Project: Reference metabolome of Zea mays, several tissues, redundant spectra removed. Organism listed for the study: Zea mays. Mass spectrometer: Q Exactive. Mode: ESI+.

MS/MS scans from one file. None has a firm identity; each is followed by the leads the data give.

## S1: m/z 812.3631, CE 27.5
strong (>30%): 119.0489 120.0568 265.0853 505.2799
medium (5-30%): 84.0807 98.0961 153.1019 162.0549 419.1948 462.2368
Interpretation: Small ions: 153.1019 C8H13N2O+, 98.0961 C6H12N+, 84.0807 C5H10N+.

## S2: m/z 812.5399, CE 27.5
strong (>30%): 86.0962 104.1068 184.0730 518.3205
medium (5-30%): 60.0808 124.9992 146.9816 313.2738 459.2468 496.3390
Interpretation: Small ions: 104.1068 C5H14NO+, 86.0962 C5H12N+, 60.0808 C3H10N+.

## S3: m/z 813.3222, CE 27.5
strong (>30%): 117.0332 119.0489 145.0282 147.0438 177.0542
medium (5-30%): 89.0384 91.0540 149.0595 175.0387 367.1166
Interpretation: Small ions: 91.0540 C7H7+, 89.0384 C7H5+.

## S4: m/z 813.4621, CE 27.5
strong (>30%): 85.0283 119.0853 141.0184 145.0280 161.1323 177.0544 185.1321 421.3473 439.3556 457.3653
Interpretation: Small ions: 161.1323 C12H17+, 141.0184 C6H5O4+, 119.0853 C9H11+, 85.0283 C4H5O2+.

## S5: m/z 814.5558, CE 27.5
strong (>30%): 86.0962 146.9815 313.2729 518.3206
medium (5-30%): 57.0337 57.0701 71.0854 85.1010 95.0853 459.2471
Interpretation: Small ions: 95.0853 C7H11+, 86.0962 C5H12N+, 85.1010 C6H13+, 71.0854 C5H11+, 57.0701 C4H9+, 57.0337 C3H5O+.

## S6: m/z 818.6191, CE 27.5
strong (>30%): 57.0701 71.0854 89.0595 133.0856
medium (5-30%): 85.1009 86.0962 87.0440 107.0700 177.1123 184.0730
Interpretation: Tentatively CCCCCCCCCCCCCCCOCCOCCOCCOCCOCCOCCOCCOCCOCCOCCOCCOCCOCCO or a related isomer (C41H84O14, [M+NH4]+). Likely class: Organooxygen compounds. Confidence 0.50.
Chance of each structure for C41H84O14 [M+NH4]+: 0.50 CCCCCCCCCCCCCCCOCCOCCOCCOCCOCCOCCOCCOCCOCCOCCOCCOCCOCCO; 0.50 not listed
Peaks: 184.0730 = C9H12O4+•; 177.1123 = C8H17O4+; 133.0856 = C6H13O3+; 107.0700 = C4H11O3+; 89.0595 = C4H9O2+; 87.0440 = C4H7O2+; 85.1009 = C6H13+; 71.0854 = C5H11+; 57.0701 = C4H9+

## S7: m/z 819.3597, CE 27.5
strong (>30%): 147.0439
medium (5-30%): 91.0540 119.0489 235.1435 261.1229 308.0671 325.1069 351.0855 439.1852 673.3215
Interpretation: Small ions: 91.0540 C7H7+.

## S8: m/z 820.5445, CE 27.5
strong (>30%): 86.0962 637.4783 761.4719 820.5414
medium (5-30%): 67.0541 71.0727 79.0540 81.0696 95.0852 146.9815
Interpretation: Tentative composition C44H80NNaO9P+. Confidence 0.66.
Peaks: 820.5414 = C44H80NNaO9P+ (precursor); 761.4719 = C41H71NaO9P+ (C3H9N lost); 146.9815 = C2H5NaO4P+; 95.0852 = C7H11+; 86.0962 = C5H12N+; 81.0696 = C6H9+; 79.0540 = C6H7+; 67.0541 = C5H7+

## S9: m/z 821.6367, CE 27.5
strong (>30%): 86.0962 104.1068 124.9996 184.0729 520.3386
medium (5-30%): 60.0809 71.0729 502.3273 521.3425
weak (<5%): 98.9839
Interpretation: Small ions: 104.1068 C5H14NO+, 86.0962 C5H12N+, 60.0809 C3H10N+.

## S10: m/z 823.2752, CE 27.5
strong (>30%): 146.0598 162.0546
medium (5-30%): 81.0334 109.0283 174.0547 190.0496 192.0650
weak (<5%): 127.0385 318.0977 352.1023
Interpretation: Small ions: 109.0283 C6H5O2+, 81.0334 C5H5O+.

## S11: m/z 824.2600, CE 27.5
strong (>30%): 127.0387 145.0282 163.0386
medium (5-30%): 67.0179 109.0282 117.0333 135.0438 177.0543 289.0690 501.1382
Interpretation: C37H46NO20+; most likely C37H42O20 as [M+NH4]+. No structure assigned. Confidence 0.80.
Peaks: 501.1382 = C25H25O11+; 177.0543 = C10H9O3+; 163.0386 = C9H7O3+; 145.0282 = C9H5O2+; 135.0438 = C8H7O2+; 127.0387 = C6H7O3+; 117.0333 = C8H5O+; 109.0282 = C6H5O2+; 67.0179 = C4H3O+

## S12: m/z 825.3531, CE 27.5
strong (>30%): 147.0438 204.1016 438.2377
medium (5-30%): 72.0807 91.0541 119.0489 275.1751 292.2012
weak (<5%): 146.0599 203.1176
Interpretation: Small ions: 91.0541 C7H7+, 72.0807 C4H10N+.

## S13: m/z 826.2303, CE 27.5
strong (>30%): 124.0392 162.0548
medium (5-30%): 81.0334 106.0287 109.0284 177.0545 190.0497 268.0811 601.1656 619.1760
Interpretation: Small ions: 124.0392 C6H6NO2+, 109.0284 C6H5O2+, 81.0334 C5H5O+.

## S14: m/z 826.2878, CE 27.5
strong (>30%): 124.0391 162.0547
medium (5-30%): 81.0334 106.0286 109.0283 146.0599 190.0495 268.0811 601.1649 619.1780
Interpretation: Small ions: 124.0391 C6H6NO2+, 109.0283 C6H5O2+, 81.0334 C5H5O+.

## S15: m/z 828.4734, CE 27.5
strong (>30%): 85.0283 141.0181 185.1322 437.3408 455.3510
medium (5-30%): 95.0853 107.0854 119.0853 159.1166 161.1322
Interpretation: C42H70NO15+; most likely C42H66O15 as [M+NH4]+. No structure assigned. Confidence 0.90.
Peaks: 455.3510 = C30H47O3+; 437.3408 = C30H45O2+; 185.1322 = C14H17+; 161.1322 = C12H17+; 159.1166 = C12H15+; 141.0181 = C6H5O4+; 119.0853 = C9H11+; 107.0854 = C8H11+; 95.0853 = C7H11+; 85.0283 = C4H5O2+

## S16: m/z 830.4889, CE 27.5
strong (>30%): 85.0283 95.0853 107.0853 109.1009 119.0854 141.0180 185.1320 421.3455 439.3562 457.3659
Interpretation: C42H72NO15+; most likely C42H68O15 as [M+NH4]+. No structure assigned. Confidence 0.89.
Peaks: 457.3659 = C30H49O3+; 439.3562 = C30H47O2+; 421.3455 = C30H45O+; 185.1320 = C14H17+; 141.0180 = C6H5O4+; 119.0854 = C9H11+; 109.1009 = C8H13+; 107.0853 = C8H11+; 95.0853 = C7H11+; 85.0283 = C4H5O2+

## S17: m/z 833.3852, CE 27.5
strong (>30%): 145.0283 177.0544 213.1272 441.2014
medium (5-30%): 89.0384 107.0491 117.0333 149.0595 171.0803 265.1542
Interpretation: Small ions: 107.0491 C7H7O+, 89.0384 C7H5+.

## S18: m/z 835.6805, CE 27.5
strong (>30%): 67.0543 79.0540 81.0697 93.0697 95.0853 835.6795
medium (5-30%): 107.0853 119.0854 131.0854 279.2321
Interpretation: Small ions: 131.0854 C10H11+, 119.0854 C9H11+, 107.0853 C8H11+, 95.0853 C7H11+, 93.0697 C7H9+, 81.0697 C6H9+, 79.0540 C6H7+, 67.0543 C5H7+.

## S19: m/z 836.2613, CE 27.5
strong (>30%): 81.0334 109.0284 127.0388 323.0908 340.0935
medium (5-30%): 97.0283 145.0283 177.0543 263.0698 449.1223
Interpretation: Tentative composition C38H46NO20+. Confidence 0.51.
Chance of each structure for C38H42O20 [M+NH4]+: 0.15 C#Cc1cc(OC2OC(COC(C)=O)C(OC(C)=O)C(OC(C)=O)C2OC(C)=O)c(C#C)cc1OC1OC(COC(C)=O)C(OC(C)=O)C(OC(C)=O)C1OC(C)=O; 0.85 not listed
Peaks: 449.1223 = C25H21O8+; 340.0935 = C19H16O6+•; 323.0908 = C19H15O5+; 263.0698 = C17H11O3+; 177.0543 = C10H9O3+; 145.0283 = C9H5O2+; 127.0388 = C6H7O3+; 109.0284 = C6H5O2+; 97.0283 = C5H5O2+; 81.0334 = C5H5O+

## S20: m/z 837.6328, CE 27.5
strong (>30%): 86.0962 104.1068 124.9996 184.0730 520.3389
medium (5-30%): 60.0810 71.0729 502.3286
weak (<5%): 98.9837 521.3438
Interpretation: Likely the lipid PC 36:1;O2 (C44H86NO10P, [M+NH4]+). Confidence 0.71.
Peaks: 520.3389 = C26H51NO7P+; 184.0730 = C5H15NO4P+; 124.9996 = C2H6O4P+; 104.1068 = C5H14NO+; 86.0962 = C5H12N+; 60.0810 = C3H10N+

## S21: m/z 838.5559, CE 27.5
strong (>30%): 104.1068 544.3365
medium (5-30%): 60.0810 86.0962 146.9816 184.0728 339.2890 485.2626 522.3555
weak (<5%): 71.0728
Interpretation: Small ions: 104.1068 C5H14NO+, 86.0962 C5H12N+, 60.0810 C3H10N+.

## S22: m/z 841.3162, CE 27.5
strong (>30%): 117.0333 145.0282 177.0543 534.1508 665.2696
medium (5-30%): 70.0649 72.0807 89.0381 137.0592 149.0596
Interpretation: Small ions: 89.0381 C7H5+, 72.0807 C4H10N+, 70.0649 C4H8N+.

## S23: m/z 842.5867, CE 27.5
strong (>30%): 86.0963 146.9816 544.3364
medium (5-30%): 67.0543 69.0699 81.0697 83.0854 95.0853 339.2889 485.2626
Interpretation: Small ions: 95.0853 C7H11+, 86.0963 C5H12N+, 83.0854 C6H11+, 81.0697 C6H9+, 69.0699 C5H9+, 67.0543 C5H7+.

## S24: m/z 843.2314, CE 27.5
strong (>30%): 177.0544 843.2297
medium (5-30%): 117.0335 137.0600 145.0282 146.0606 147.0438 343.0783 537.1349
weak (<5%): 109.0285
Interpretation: Small ions: 137.0600 C8H9O2+, 109.0285 C6H5O2+.

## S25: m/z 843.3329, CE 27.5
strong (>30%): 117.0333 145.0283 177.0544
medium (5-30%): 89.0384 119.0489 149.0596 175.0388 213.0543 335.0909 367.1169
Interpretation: Small ions: 89.0384 C7H5+.

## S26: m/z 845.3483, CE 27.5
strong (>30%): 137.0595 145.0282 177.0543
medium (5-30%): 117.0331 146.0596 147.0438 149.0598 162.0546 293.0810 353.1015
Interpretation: Unassigned.

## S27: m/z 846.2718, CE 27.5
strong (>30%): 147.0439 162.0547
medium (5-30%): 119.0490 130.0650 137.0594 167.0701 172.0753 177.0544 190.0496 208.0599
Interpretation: Small ions: 130.0650 C9H8N+.

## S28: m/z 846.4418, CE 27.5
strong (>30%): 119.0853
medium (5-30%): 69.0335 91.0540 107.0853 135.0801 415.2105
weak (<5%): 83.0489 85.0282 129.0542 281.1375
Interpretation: Small ions: 135.0801 C9H11O+, 119.0853 C9H11+, 107.0853 C8H11+, 91.0540 C7H7+, 69.0335 C4H5O+.

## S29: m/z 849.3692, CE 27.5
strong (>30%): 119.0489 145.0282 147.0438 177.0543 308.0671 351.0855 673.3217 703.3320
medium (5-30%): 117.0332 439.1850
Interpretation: C47H53N4O11+; most likely C47H52N4O11 as [M+H]+. No structure assigned. Confidence 0.82.
Peaks: 703.3320 = C38H47N4O9+; 673.3217 = C37H45N4O8+; 439.1850 = C24H27N2O6+; 351.0855 = C20H15O6+; 177.0543 = C10H9O3+; 147.0438 = C9H7O2+; 145.0282 = C9H5O2+; 119.0489 = C8H7O+; 117.0332 = C8H5O+

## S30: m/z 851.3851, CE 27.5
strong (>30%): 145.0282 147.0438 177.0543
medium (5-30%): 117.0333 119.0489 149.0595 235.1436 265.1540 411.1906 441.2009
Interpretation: No annotation.

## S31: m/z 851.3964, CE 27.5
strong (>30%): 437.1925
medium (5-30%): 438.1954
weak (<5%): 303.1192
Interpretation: Tentative composition C48H60NaO12+. Confidence 0.67.
Peaks: 437.1925 = C24H30NaO6+

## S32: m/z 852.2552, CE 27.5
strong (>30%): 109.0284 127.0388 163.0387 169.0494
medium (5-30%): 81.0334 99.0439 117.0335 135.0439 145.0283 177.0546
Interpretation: C38H46NO21+; most likely C38H42O21 as [M+NH4]+. No structure assigned. Confidence 0.78.
Peaks: 177.0546 = C10H9O3+; 169.0494 = C8H9O4+; 163.0387 = C9H7O3+; 145.0283 = C9H5O2+; 135.0439 = C8H7O2+; 127.0388 = C6H7O3+; 117.0335 = C8H5O+; 109.0284 = C6H5O2+; 99.0439 = C5H7O2+; 81.0334 = C5H5O+

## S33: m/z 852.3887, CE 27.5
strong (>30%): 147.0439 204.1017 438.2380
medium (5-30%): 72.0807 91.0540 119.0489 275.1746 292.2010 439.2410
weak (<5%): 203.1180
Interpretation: Small ions: 91.0540 C7H7+, 72.0807 C4H10N+.

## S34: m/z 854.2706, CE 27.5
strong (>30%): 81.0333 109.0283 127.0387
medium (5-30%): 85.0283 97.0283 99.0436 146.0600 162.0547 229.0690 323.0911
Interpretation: Tentative composition C38H48NO21+. Confidence 0.51.
Peaks: 323.0911 = C19H15O5+; 162.0547 = C9H8NO2+; 127.0387 = C6H7O3+; 109.0283 = C6H5O2+; 99.0436 = C5H7O2+; 97.0283 = C5H5O2+; 85.0283 = C4H5O2+; 81.0333 = C5H5O+
